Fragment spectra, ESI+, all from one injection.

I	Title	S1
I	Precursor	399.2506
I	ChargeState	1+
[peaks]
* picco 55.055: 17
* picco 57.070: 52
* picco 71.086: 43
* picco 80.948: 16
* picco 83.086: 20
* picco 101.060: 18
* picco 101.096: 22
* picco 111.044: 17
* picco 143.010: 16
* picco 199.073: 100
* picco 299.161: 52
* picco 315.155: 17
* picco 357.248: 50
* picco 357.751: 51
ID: [M+H]+ of C18H39O7P; best candidate, uncertain: Tri(butoxyethyl)phosphate, CCCCOCCOP(=O)(OCCOCCCC)OCCOCCCC. Class: Organic phosphoric acids and derivatives. Confidence 0.56. Eluted at 434 s.
Candidates for C18H39O7P [M+H]+, with the chance of each: Tri(butoxyethyl)phosphate, CCCCOCCOP(=O)(OCCOCCCC)OCCOCCCC, p=56% | other, p=44%
Peak formulas, by exact mass: 55.055: C4H7+ | 57.070: C4H9+ | 71.086: C5H11+ | 83.086: C6H11+ | 101.060: C5H9O2+ | 101.096: C6H13O+ | 111.044: C6H7O2+ | 143.010: C2H8O5P+ | 199.073: C6H16O5P+ | 299.161: C12H28O6P+ | 315.155: C12H28O7P+

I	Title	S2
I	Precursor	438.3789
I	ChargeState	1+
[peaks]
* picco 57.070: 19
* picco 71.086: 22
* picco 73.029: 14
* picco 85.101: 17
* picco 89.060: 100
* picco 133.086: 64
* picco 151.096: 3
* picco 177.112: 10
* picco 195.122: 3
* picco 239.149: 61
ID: Likely formula C23H48O6 ([M+NH4]+, ion C23H52NO6+). Class: Organooxygen compounds. Confidence 0.88. Eluted at 435 s.
Candidates for C23H48O6 [M+NH4]+, with the chance of each: 2-[2-[2-[2-(2-tridecoxyethoxy)ethoxy]ethoxy]ethoxy]ethanol, CCCCCCCCCCCCCOCCOCCOCCOCCOCCO, p=13% | CCCCCCCCCCCC(C)OCCOCCOCCOCCOCCO (in silico), p=8% | CCCCCCCC(CCCCC)OCCOCCOCCOCCOCCO, p=3% | other, p=76%
Peak formulas, by exact mass: 57.070: C4H9+ | 71.086: C5H11+ | 73.029: C3H5O2+ | 85.101: C6H13+ | 239.149: C10H23O6+

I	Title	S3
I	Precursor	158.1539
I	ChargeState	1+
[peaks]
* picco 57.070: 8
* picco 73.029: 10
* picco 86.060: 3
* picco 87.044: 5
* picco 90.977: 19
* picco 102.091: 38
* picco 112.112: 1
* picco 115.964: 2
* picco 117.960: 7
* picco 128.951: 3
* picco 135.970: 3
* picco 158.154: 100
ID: Best ion formula, uncertain: C9H20NO+. Confidence 0.66. Eluted at 436 s.
Peak formulas, by exact mass: 57.070: C4H9+ | 86.060: C4H8NO+ | 102.091: C5H12NO+ | 158.154: C9H20NO+ (precursor)

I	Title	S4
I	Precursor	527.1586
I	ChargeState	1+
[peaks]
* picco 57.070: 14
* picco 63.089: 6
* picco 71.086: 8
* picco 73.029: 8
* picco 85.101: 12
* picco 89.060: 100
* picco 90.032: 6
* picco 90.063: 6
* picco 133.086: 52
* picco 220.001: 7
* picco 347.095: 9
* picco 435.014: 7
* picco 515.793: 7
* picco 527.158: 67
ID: Tentative formulas, best first: C18H32NaO16+ (68% of fragment height); C24H31O11S+ (68% of fragment height). The first would be C18H32O16 as [M+Na]+. Assuming C18H32NaO16+: main product ions: 347.095 C12H20NaO10+, 133.086 C6H13O3+, 89.060 C4H9O2+, 85.101 C6H13+, 73.029 C3H5O2+, 71.086 C5H11+, 57.070 C4H9+. Eluted at 439 s.

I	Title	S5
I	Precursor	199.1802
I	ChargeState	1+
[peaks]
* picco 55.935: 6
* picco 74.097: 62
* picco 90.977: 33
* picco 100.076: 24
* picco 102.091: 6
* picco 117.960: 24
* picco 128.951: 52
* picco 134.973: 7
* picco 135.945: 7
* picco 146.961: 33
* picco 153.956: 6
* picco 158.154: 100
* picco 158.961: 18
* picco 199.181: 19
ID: Best ion formula, uncertain: C11H23N2O+. Confidence 0.64. Eluted at 440 s.
Peak formulas, by exact mass: 74.097: C4H12N+ | 100.076: C5H10NO+ | 102.091: C5H12NO+ | 158.154: C9H20NO+ | 199.181: C11H23N2O+ (precursor)

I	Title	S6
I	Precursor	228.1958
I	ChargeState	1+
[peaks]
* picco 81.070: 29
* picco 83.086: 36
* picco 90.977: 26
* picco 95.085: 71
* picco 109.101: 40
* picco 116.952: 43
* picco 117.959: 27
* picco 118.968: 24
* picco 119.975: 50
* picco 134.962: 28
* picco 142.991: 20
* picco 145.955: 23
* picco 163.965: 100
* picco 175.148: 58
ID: Composition C13H26NO2+; not identified further. Eluted at 441 s.

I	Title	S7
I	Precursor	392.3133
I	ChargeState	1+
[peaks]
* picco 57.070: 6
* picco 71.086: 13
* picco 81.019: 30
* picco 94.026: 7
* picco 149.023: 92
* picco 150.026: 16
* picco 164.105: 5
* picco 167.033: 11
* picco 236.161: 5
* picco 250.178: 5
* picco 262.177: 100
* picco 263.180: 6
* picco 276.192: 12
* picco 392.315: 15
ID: Low-mass fragments fit 71.086 C5H11+, 57.070 C4H9+. Eluted at 442 s.

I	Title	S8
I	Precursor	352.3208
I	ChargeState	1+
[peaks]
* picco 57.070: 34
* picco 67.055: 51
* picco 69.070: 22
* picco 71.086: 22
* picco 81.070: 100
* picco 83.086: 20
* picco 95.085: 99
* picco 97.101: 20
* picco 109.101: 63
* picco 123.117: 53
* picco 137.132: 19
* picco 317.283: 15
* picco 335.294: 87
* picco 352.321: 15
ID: A weak lead: FA 22:3, C22H38O2, [M+NH4]+. Confidence 0.51. Eluted at 445 s.
Peak formulas, by exact mass: 57.070: C4H9+ | 67.055: C5H7+ | 69.070: C5H9+ | 71.086: C5H11+ | 81.070: C6H9+ | 83.086: C6H11+ | 95.085: C7H11+ | 97.101: C7H13+ | 109.101: C8H13+ | 123.117: C9H15+ | 137.132: C10H17+ | 317.283: C22H37O+ | 335.294: C22H39O2+ | 352.321: C22H42NO2+ (precursor)

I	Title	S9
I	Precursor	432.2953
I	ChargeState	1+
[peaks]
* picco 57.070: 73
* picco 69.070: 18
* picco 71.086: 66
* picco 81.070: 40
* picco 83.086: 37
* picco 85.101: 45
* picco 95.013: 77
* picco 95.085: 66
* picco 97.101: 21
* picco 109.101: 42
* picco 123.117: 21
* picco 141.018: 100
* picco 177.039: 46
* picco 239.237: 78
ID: [M+NH4]+ of C22H38O7; a weak lead is Ascorbyl palmitate, CCCCCCCCCCCCCCCC(=O)OCC(O)C1OC(=O)C(O)=C1O or something close to it. Confidence 0.54. Eluted at 446 s.
Candidates for C22H38O7 [M+NH4]+, with the chance of each: Ascorbyl palmitate, CCCCCCCCCCCCCCCC(=O)OCC(O)C1OC(=O)C(O)=C1O, p=54% | CCCCCCCCCCCCCCCC(=O)OC1=C(O)C(=O)OC1C(O)CO, p=5% | other, p=41%
Peak formulas, by exact mass: 57.070: C4H9+ | 69.070: C5H9+ | 71.086: C5H11+ | 81.070: C6H9+ | 83.086: C6H11+ | 85.101: C6H13+ | 95.013: C5H3O2+ | 95.085: C7H11+ | 97.101: C7H13+ | 109.101: C8H13+ | 123.117: C9H15+ | 141.018: C6H5O4+ | 177.039: C6H9O6+ | 239.237: C16H31O+

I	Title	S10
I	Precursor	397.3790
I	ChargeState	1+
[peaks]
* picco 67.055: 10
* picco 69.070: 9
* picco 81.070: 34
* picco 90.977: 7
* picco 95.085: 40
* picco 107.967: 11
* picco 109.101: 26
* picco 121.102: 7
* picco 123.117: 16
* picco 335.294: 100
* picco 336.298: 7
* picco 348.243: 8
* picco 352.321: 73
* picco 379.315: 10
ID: Precursor loses C2H7N to 352.321. Low-mass fragments fit 123.117 C9H15+, 121.102 C9H13+, 109.101 C8H13+, 95.085 C7H11+, 81.070 C6H9+, 69.070 C5H9+, 67.055 C5H7+. Tentative formulas, best first: C24H49N2O2+ (56% of fragment height). Eluted at 449 s.

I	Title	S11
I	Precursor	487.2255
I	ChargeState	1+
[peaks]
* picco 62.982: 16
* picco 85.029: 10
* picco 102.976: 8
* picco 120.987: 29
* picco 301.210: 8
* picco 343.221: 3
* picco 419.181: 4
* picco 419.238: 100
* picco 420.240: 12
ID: Low-mass fragments fit 85.029 C4H5O2+. Tentative formulas, best first: C20H36N2NaO10+ (63% of fragment height). Eluted at 449 s.

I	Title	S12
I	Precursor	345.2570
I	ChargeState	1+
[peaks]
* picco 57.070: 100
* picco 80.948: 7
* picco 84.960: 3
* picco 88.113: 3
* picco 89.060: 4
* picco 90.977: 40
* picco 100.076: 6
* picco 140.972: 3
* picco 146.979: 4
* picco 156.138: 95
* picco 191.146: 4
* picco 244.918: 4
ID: Low-mass fragments fit 156.138 C9H18NO+, 57.070 C4H9+. Eluted at 453 s.

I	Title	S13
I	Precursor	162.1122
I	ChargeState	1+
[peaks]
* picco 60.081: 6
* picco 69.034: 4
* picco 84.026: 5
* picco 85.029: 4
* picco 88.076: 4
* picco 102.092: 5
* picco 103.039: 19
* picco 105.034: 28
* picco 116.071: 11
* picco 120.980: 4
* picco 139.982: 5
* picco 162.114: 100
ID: Composition C7H16NO3+; not identified further. Confidence 1.00. Eluted at 454 s.
Peak formulas, by exact mass: 60.081: C3H10N+ | 69.034: C4H5O+ | 85.029: C4H5O2+ | 88.076: C4H10NO+ | 102.092: C5H12NO+ | 103.039: C4H7O3+ | 116.071: C5H10NO2+ | 162.114: C7H16NO3+ (precursor)

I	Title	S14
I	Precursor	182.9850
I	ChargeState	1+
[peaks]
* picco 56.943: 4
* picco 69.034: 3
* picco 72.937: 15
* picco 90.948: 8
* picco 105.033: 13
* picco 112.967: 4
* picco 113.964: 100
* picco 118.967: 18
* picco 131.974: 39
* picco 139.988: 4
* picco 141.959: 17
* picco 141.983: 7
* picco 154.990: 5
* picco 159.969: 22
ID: Reads as inorganic or metal-containing ion. Confidence 0.80. Eluted at 457 s.

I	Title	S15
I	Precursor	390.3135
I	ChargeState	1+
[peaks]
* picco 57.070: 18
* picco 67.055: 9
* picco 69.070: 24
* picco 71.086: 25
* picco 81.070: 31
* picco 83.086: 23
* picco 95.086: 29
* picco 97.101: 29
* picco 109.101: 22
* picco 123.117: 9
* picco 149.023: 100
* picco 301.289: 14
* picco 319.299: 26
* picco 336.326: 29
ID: Low-mass fragments fit 123.117 C9H15+, 109.101 C8H13+, 97.101 C7H13+, 95.086 C7H11+, 83.086 C6H11+, 81.070 C6H9+, 71.086 C5H11+, 69.070 C5H9+, 67.055 C5H7+, 57.070 C4H9+. Eluted at 457 s.

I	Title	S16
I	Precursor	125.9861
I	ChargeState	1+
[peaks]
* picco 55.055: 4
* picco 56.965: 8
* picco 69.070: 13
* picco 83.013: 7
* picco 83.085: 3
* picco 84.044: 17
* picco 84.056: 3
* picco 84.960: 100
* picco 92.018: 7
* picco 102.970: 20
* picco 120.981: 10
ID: Likely calcium adduct ion: CaC3H4NO2+. Confidence 0.65. Eluted at 464 s.

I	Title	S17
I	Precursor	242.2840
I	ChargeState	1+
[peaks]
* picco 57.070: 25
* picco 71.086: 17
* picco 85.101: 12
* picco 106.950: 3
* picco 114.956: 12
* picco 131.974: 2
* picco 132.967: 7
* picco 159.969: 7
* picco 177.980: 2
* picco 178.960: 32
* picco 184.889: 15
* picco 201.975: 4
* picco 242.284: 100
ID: Composition C16H36N+; not identified further. Eluted at 466 s.

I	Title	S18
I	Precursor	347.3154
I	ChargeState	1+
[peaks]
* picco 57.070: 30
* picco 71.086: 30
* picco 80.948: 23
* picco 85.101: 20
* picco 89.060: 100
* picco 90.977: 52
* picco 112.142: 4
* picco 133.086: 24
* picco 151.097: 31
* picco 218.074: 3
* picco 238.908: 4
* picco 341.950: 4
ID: [M+H]+ of C20H42O4; a weak lead is 2-[2-(2-tetradecoxyethoxy)ethoxy]ethanol, CCCCCCCCCCCCCCOCCOCCOCCO or something close to it. Class: Organooxygen compounds. Confidence 0.69. Eluted at 469 s.
Candidates for C20H42O4 [M+H]+, with the chance of each: 2-[2-(2-tetradecoxyethoxy)ethoxy]ethanol, CCCCCCCCCCCCCCOCCOCCOCCO, p=69% | other, p=31%
Peak formulas, by exact mass: 57.070: C4H9+ | 71.086: C5H11+ | 85.101: C6H13+ | 151.097: C6H15O4+

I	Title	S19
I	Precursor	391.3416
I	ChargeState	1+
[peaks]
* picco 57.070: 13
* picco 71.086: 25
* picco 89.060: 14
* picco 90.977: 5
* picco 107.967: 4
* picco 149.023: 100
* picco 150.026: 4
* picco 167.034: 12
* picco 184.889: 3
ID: Best ion formula, uncertain: C22H47O5+. Eluted at 469 s.

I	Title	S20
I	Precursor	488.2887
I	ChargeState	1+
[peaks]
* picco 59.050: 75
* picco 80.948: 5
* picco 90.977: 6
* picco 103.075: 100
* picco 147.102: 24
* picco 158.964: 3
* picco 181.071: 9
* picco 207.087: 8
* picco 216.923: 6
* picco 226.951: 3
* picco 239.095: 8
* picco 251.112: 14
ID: Low-mass fragments fit 147.102 C7H15O3+, 103.075 C5H11O2+, 59.050 C3H7O+. Tentative formulas, best first: C21H48NO7P2+ (76% of fragment height). Eluted at 470 s.

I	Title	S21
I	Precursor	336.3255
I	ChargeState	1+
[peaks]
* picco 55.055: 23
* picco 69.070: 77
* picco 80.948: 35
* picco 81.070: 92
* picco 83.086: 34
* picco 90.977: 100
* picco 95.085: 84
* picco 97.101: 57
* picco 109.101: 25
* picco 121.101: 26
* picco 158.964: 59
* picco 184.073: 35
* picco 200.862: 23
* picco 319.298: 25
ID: Precursor loses NH3 to 319.298. Low-mass fragments fit 121.101 C9H13+, 109.101 C8H13+, 97.101 C7H13+, 95.085 C7H11+, 83.086 C6H11+, 81.070 C6H9+, 69.070 C5H9+, 55.055 C4H7+. Eluted at 475 s.

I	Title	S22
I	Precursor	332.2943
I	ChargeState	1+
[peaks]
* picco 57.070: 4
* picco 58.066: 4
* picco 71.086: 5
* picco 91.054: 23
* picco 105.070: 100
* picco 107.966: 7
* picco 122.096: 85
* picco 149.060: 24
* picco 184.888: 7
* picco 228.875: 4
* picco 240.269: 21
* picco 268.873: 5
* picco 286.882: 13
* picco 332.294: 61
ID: Likely formula C22H37NO ([M+H]+, ion C22H38NO+). Confidence 0.70. Eluted at 481 s.
Candidates for C22H37NO [M+H]+, with the chance of each: phenylethylamide 331, CCCCCCCCCCCCCC(=O)NCCc1ccccc1, p=29% | other, p=71%
Peak formulas, by exact mass: 57.070: C4H9+ | 58.066: C3H8N+ | 71.086: C5H11+ | 91.054: C7H7+ | 105.070: C8H9+ | 122.096: C8H12N+ | 240.269: C16H34N+ | 332.294: C22H38NO+ (precursor)

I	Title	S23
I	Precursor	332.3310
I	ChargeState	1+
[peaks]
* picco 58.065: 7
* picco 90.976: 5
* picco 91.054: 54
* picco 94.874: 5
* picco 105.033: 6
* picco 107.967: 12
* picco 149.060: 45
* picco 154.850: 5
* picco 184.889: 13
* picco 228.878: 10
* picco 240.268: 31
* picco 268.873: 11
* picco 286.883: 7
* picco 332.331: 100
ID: [M]+ of C23H42N: Benzyl-dimethyl-tetradecylammonium, CCCCCCCCCCCCCC[N+](C)(C)Cc1ccccc1, or an isomer much like it. Eluted at 483 s.

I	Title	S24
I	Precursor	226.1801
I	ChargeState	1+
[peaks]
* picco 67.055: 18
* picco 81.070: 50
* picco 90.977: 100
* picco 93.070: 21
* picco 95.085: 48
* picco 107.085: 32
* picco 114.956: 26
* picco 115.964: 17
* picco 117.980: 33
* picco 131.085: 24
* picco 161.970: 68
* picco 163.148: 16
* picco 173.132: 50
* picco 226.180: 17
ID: Best ion formula, uncertain: C13H24NO2+. Another ion of the same compound would help confirm this. Confidence 0.67. Eluted at 484 s.
Peak formulas, by exact mass: 67.055: C5H7+ | 81.070: C6H9+ | 93.070: C7H9+ | 95.085: C7H11+ | 107.085: C8H11+ | 131.085: C10H11+ | 163.148: C12H19+ | 173.132: C13H17+ | 226.180: C13H24NO2+ (precursor)

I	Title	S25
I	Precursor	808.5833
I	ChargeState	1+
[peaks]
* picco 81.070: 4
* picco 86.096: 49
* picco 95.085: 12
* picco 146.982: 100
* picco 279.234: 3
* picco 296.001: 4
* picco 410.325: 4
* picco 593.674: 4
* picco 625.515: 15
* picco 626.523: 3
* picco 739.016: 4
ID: Likely formula C44H84NO8P ([M+Na]+, ion C44H84NNaO8P+). Class: Glycerophospholipids. Confidence 0.83. Eluted at 485 s.
Peak formulas, by exact mass: 86.096: C5H12N+ | 95.085: C7H11+ | 146.982: C2H5NaO4P+

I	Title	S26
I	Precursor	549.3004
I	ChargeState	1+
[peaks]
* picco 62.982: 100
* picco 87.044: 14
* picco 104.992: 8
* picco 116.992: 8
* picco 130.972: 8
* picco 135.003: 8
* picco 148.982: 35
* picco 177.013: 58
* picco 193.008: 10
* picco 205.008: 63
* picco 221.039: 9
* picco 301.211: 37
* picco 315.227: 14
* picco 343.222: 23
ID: Low-mass fragments fit 87.044 C4H7O2+. Eluted at 486 s.

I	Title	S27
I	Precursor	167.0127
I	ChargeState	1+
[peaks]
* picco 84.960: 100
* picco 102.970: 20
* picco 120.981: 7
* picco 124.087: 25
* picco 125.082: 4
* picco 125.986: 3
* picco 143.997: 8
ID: Likely calcium adduct ion: CaC5H7N2O2+. Confidence 0.89. Eluted at 491 s.

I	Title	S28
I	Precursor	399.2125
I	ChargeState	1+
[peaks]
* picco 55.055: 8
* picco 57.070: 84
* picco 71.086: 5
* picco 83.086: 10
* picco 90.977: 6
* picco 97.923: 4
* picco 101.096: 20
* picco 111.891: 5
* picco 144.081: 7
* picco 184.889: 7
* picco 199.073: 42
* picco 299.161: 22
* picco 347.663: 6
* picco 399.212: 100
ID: Low-mass fragments fit 144.081 C10H10N+, 101.096 C6H13O+, 83.086 C6H11+, 71.086 C5H11+, 57.070 C4H9+, 55.055 C4H7+. Eluted at 500 s.

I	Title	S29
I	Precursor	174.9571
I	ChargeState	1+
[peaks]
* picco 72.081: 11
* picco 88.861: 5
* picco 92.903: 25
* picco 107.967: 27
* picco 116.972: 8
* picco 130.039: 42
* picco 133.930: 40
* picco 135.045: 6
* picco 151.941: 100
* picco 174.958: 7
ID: Reads as inorganic or metal-containing ion. Confidence 0.80. Eluted at 501 s.

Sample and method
Species named by the depositors: Homo sapiens
Mass spectrometer: Q Exactive
Preparation in this study: Thermo Q Exactive, C18 reversed-phase UHPLC, positive polarity data-dependent LC-MS/MS.
Material: baby formula
Product: Abbott Pro Sensitive
Method: C18 RP-UHPLC, positive mode, Q Exactive
Study: FOOD Project - Baby Formula
